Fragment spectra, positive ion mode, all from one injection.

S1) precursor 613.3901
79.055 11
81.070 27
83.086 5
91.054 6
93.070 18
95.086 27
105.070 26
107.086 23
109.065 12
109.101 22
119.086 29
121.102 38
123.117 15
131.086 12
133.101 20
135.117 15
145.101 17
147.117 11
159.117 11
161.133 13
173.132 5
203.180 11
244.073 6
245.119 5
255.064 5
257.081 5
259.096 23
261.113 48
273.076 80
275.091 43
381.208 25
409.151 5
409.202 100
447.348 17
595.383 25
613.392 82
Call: Formula candidates: C40H53O5+, score 0.83. Top candidate: [M+H]+ of C40H52O5. Assuming C40H53O5+: fragment formulas: 447.348 C28H47O4+, 409.202 C25H29O5+, 381.208 C24H29O4+, 275.091 C15H15O5+, 273.076 C15H13O5+, 261.113 C15H17O4+, 259.096 C15H15O4+, 257.081 C15H13O4+, 255.064 C15H11O4+, 245.119 C15H17O3+, 203.180 C15H23+, 173.132 C13H17+, 161.133 C12H17+, 159.117 C12H15+, 147.117 C11H15+, 145.101 C11H13+, 135.117 C10H15+, 133.101 C10H13+, 131.086 C10H11+, 123.117 C9H15+, 121.102 C9H13+, 119.086 C9H11+, 109.101 C8H13+, 109.065 C7H9O+, 107.086 C8H11+, 105.070 C8H9+, 95.086 C7H11+, 93.070 C7H9+, 91.054 C7H7+, 83.086 C6H11+, 81.070 C6H9+, 79.055 C6H7+. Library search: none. Retention time: 14.0 min.

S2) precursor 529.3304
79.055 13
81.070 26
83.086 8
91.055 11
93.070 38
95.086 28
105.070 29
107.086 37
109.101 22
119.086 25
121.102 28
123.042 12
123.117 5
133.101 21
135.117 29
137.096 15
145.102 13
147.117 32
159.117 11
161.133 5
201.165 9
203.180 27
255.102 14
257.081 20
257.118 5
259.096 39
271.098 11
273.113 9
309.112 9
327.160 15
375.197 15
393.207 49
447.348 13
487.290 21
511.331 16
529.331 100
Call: Small ions: 161.133 C12H17+, 159.117 C12H15+, 147.117 C11H15+, 145.102 C11H13+, 135.117 C10H15+, 133.101 C10H13+, 123.117 C9H15+, 121.102 C9H13+, 119.086 C9H11+, 109.101 C8H13+, 107.086 C8H11+, 105.070 C8H9+, 95.086 C7H11+, 93.070 C7H9+, 91.055 C7H7+, 83.086 C6H11+, 81.070 C6H9+, 79.055 C6H7+. Formula candidates: C35H45O4+, score 0.46. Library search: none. Retention time: 13.6 min.

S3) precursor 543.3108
79.055 3 C6H7+
81.070 8 C6H9+
91.054 5 C7H7+
93.070 11 C7H9+
95.086 7 C7H11+
105.070 12 C8H9+
107.086 10 C8H11+
109.101 7 C8H13+
117.070 2 C9H9+
119.086 12 C9H11+
121.101 7 C9H13+
131.085 2 C10H11+
133.065 3 C9H9O+
133.102 16 C10H13+
135.117 6 C10H15+
145.102 5 C11H13+
147.117 9 C11H15+
159.117 7 C12H15+
257.082 2 C15H13O4+
291.105 2
309.113 8 C19H17O4+
321.114 2 C20H17O4+
321.149 2 C21H21O3+
323.128 2 C20H19O4+
347.130 2 C22H19O4+
349.146 2
351.160 6 C22H23O4+
379.194 2
389.175 3 C25H25O4+
391.191 5 C25H27O4+
407.187 3 C25H27O5+
447.349 3
457.238 2 C30H33O4+ loss of C5H10O
461.232 2 C29H33O5+ loss of C6H10
525.301 27 C35H41O4+ loss of H2O
543.312 100 precursor
Call: Ion formula probably C35H43O5+. (p = 0.50). Retention time: 14.2 min.

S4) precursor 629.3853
79.055 24 C6H7+
81.070 54 C6H9+
83.086 10 C6H11+
89.060 35
91.055 14 C7H7+
93.070 57 C7H9+
95.086 46 C7H11+
105.070 51 C8H9+
107.086 57 C8H11+
109.101 54 C8H13+
119.086 64 C9H11+
121.102 57 C9H13+
123.117 27 C9H15+
131.086 12 C10H11+
133.086 25
133.101 54 C10H13+
135.117 26 C10H15+
145.101 43 C11H13+
147.117 47 C11H15+
149.134 11 C11H17+
157.102 11 C12H13+
159.117 28 C12H15+
161.133 30 C12H17+
201.164 23 C15H21+
203.180 13 C15H23+
259.097 26 C15H15O4+
273.076 21 C15H13O5+
325.089 89
391.191 11 C25H27O4+
393.207 10 C25H29O4+
409.202 25 C25H29O5+
425.196 33 C25H29O6+
447.349 12 C28H47O4+
543.295 100
593.362 27 C40H49O4+ loss of 2 H2O
611.376 82 C40H51O5+ loss of H2O
Call: Ion formula probably C40H53O6+. (p = 0.53). Retention time: 14.0 min.

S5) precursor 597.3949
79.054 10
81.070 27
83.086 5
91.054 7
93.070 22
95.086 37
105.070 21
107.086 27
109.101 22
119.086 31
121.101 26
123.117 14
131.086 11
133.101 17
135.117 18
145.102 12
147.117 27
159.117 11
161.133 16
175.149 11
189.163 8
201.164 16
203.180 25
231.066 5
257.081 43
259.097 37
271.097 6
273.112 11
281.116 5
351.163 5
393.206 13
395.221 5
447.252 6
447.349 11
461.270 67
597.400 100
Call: Formula candidates: C40H53O4+, score 0.88. Top candidate: [M+H]+ of C40H52O4. Assuming C40H53O4+: peaks explained: 461.270 C30H37O4+, 447.349 C28H47O4+, 447.252 C29H35O4+, 395.221 C25H31O4+, 393.206 C25H29O4+, 281.116 C18H17O3+, 273.112 C16H17O4+, 271.097 C16H15O4+, 259.097 C15H15O4+, 257.081 C15H13O4+, 231.066 C13H11O4+, 203.180 C15H23+, 201.164 C15H21+, 189.163 C14H21+, 175.149 C13H19+, 161.133 C12H17+, 159.117 C12H15+, 147.117 C11H15+, 145.102 C11H13+, 135.117 C10H15+, 133.101 C10H13+, 131.086 C10H11+, 123.117 C9H15+, 121.101 C9H13+, 119.086 C9H11+, 109.101 C8H13+, 107.086 C8H11+, 105.070 C8H9+, 95.086 C7H11+, 93.070 C7H9+, 91.054 C7H7+, 83.086 C6H11+, 81.070 C6H9+, 79.054 C6H7+. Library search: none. Retention time: 14.2 min.

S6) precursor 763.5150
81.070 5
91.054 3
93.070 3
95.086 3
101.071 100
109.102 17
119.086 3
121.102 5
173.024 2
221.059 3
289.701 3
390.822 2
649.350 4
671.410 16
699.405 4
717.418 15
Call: Small ions: 121.102 C9H13+, 109.102 C8H13+, 101.071 C4H9N2O+. Formula: undetermined. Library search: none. Retention time: 14.5 min.

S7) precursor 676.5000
71.086 23 C5H11+
85.101 15 C6H13+
87.044 19 C4H7O2+
89.060 100
91.055 7 C7H7+
93.070 8 C7H9+
105.070 4
107.071 4 C4H11O3+
107.086 2
109.101 2
119.086 6 C9H11+
121.065 25 C8H9O+
131.071 6 C6H11O3+
133.086 70
135.081 8 C9H11O+
147.081 12 C10H11O+
149.097 6 C10H13O+
163.112 7 C11H15O+
165.092 16 C10H13O2+
175.097 4
177.113 22
191.107 4
193.123 5 C12H17O2+
209.118 7 C12H17O3+
235.134 3
283.175 2
289.252 12 C20H33O+
315.269 2
333.280 31 C22H37O2+
377.307 6
447.350 12
448.352 4
491.285 6 C24H43O10+
659.472 8 C36H67O10+ loss of NH3
676.508 10 precursor
Call: Tentatively CCCCCCCCCCCCc1ccc(OCCOCCOCCOCCOCCOCCOCCOCCOCCO)cc1 or a related isomer (C36H66O10, [M+NH4]+). Class: Phenol ethers. (p = 0.52). Retention time: 13.9 min.
Ranked candidates for C36H66O10 [M+NH4]+: CCCCCCCCCCCCc1ccc(OCCOCCOCCOCCOCCOCCOCCOCCOCCO)cc1 (0.31); none of these (0.69)

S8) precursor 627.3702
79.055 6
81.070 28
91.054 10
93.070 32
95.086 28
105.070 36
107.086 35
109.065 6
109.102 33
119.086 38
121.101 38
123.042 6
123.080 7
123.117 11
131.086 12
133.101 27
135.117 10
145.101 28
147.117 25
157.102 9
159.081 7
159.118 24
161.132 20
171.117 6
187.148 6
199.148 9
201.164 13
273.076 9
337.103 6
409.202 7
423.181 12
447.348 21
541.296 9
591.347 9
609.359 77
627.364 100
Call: Neutral losses: H2O to 609.359. Formula candidates: C40H51O6+, score 0.67. Top candidate: [M+H]+ of C40H50O6. Assuming C40H51O6+: fragment formulas: 609.359 C40H49O5+, 591.347 C40H47O4+, 541.296 C35H41O5+, 423.181 C25H27O6+, 409.202 C25H29O5+, 273.076 C15H13O5+, 201.164 C15H21+, 199.148 C15H19+, 187.148 C14H19+, 171.117 C13H15+, 161.132 C12H17+, 159.118 C12H15+, 159.081 C11H11O+, 157.102 C12H13+, 147.117 C11H15+, 145.101 C11H13+, 135.117 C10H15+, 133.101 C10H13+, 131.086 C10H11+, 123.117 C9H15+, 123.080 C8H11O+, 121.101 C9H13+, 119.086 C9H11+, 109.102 C8H13+, 109.065 C7H9O+, 107.086 C8H11+, 105.070 C8H9+, 95.086 C7H11+, 93.070 C7H9+, 91.054 C7H7+, 81.070 C6H9+, 79.055 C6H7+. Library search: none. Retention time: 14.2 min.

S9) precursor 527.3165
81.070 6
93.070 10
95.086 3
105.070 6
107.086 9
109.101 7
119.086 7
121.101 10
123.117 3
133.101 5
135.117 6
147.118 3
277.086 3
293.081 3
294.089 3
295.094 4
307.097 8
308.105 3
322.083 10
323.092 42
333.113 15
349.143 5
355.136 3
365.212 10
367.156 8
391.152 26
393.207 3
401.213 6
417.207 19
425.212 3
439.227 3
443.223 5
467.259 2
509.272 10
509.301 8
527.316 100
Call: Small ions: 147.118 C11H15+, 135.117 C10H15+, 133.101 C10H13+, 123.117 C9H15+, 121.101 C9H13+, 119.086 C9H11+, 109.101 C8H13+, 107.086 C8H11+, 105.070 C8H9+, 95.086 C7H11+, 93.070 C7H9+, 81.070 C6H9+. Formula: undetermined. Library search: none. Retention time: 14.3 min.

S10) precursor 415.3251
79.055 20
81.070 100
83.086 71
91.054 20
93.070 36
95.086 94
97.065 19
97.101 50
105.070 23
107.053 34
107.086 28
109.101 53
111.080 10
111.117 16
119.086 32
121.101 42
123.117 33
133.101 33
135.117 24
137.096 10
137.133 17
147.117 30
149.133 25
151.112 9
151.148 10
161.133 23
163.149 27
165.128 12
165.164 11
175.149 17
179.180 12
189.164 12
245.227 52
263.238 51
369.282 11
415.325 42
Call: Neutral losses: C2H6O to 369.282. Small ions: 165.164 C12H21+, 163.149 C12H19+, 161.133 C12H17+, 151.148 C11H19+, 149.133 C11H17+, 147.117 C11H15+, 137.133 C10H17+, 137.096 C9H13O+, 135.117 C10H15+, 133.101 C10H13+, 123.117 C9H15+, 121.101 C9H13+, 119.086 C9H11+, 111.117 C8H15+, 109.101 C8H13+, 107.086 C8H11+, 105.070 C8H9+, 97.101 C7H13+, 95.086 C7H11+, 93.070 C7H9+, 91.054 C7H7+, 83.086 C6H11+, 81.070 C6H9+, 79.055 C6H7+. Formula candidates: C24H47O3S+, score 0.19. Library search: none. Retention time: 14.2 min.

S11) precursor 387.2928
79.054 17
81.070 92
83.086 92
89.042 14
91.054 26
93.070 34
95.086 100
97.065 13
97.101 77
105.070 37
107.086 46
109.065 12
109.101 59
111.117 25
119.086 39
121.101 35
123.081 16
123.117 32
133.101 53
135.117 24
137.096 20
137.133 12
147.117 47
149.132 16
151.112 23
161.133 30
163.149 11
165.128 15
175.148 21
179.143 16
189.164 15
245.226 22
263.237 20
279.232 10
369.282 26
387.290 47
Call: Neutral losses: H2O to 369.282. Formula candidates: C22H43O3S+, score 0.55. Assuming C22H43O3S+: fragment formulas: 369.282 C22H41O2S+, 279.232 C18H31O2+, 263.237 C18H31O+, 189.164 C14H21+, 179.143 C12H19O+, 175.148 C13H19+, 165.128 C11H17O+, 163.149 C12H19+, 161.133 C12H17+, 151.112 C10H15O+, 149.132 C11H17+, 147.117 C11H15+, 137.133 C10H17+, 137.096 C9H13O+, 135.117 C10H15+, 133.101 C10H13+, 123.117 C9H15+, 123.081 C8H11O+, 121.101 C9H13+, 119.086 C9H11+, 111.117 C8H15+, 109.101 C8H13+, 109.065 C7H9O+, 107.086 C8H11+, 105.070 C8H9+, 97.101 C7H13+, 97.065 C6H9O+, 95.086 C7H11+, 93.070 C7H9+, 91.054 C7H7+, 89.042 C4H9S+, 83.086 C6H11+, 81.070 C6H9+, 79.054 C6H7+. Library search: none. Retention time: 13.4 min.

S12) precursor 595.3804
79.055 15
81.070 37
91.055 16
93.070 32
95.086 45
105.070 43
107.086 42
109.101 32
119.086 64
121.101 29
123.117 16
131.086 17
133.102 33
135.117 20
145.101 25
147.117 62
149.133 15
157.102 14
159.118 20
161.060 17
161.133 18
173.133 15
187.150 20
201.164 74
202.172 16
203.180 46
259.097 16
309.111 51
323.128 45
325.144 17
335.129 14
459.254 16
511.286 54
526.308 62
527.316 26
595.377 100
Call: Small ions: 173.133 C13H17+, 161.133 C12H17+, 159.118 C12H15+, 157.102 C12H13+, 149.133 C11H17+, 147.117 C11H15+, 145.101 C11H13+, 135.117 C10H15+, 133.102 C10H13+, 131.086 C10H11+, 123.117 C9H15+, 121.101 C9H13+, 119.086 C9H11+, 109.101 C8H13+, 107.086 C8H11+, 105.070 C8H9+, 95.086 C7H11+, 93.070 C7H9+, 91.055 C7H7+, 81.070 C6H9+, 79.055 C6H7+. Formula candidates: C40H51O4+, score 0.18. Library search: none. Retention time: 13.7 min.

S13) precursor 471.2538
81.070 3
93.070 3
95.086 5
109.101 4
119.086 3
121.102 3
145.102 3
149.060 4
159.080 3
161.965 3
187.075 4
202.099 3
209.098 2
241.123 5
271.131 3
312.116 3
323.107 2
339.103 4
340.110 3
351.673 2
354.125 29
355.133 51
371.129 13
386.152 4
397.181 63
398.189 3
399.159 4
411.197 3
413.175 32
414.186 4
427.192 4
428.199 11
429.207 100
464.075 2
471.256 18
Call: Neutral losses: C3H6 to 429.207. Formula candidates: C31H35O4+, score 0.75. Assuming C31H35O4+: main product ions: 429.207 C28H29O4+, 413.175 C27H25O4+, 397.181 C27H25O3+, 371.129 C24H19O4+, 355.133 C24H19O3+, 241.123 C16H17O2+, 187.075 C12H11O2+, 109.101 C8H13+, 95.086 C7H11+. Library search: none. Retention time: 14.2 min.

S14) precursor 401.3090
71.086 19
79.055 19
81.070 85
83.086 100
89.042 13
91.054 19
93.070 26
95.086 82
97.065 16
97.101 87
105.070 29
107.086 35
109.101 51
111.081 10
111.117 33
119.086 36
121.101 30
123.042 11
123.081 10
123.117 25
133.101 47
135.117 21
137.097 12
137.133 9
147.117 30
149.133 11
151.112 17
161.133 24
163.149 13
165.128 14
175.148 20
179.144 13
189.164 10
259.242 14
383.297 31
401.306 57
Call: Neutral losses: H2O to 383.297. Formula candidates: C23H45O3S+, score 0.69. Assuming C23H45O3S+: assigned ions: 383.297 C23H43O2S+, 189.164 C14H21+, 179.144 C12H19O+, 175.148 C13H19+, 165.128 C11H17O+, 163.149 C12H19+, 161.133 C12H17+, 151.112 C10H15O+, 149.133 C11H17+, 147.117 C11H15+, 137.133 C10H17+, 137.097 C9H13O+, 135.117 C10H15+, 133.101 C10H13+, 123.117 C9H15+, 123.081 C8H11O+, 121.101 C9H13+, 119.086 C9H11+, 111.117 C8H15+, 111.081 C7H11O+, 109.101 C8H13+, 107.086 C8H11+, 105.070 C8H9+, 97.101 C7H13+, 97.065 C6H9O+, 95.086 C7H11+, 93.070 C7H9+, 91.054 C7H7+, 89.042 C4H9S+, 83.086 C6H11+, 81.070 C6H9+, 79.055 C6H7+, 71.086 C5H11+. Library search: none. Retention time: 13.7 min.

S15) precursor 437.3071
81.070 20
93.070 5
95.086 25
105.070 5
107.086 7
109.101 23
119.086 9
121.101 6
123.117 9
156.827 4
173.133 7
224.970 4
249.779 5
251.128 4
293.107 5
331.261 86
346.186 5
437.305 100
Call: Small ions: 173.133 C13H17+, 123.117 C9H15+, 121.101 C9H13+, 119.086 C9H11+, 109.101 C8H13+, 107.086 C8H11+, 105.070 C8H9+, 95.086 C7H11+, 93.070 C7H9+, 81.070 C6H9+. Formula: undetermined. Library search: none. Retention time: 14.2 min.

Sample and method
Study organism: Solanum lycopersicum
MS platform: Q Exactive
Sample metadata: extract: methanol-water (1:1); material: soil; method: Scherzo column, positive ESI, Q Exactive
Title: Tomato Endophyte Positive Mode
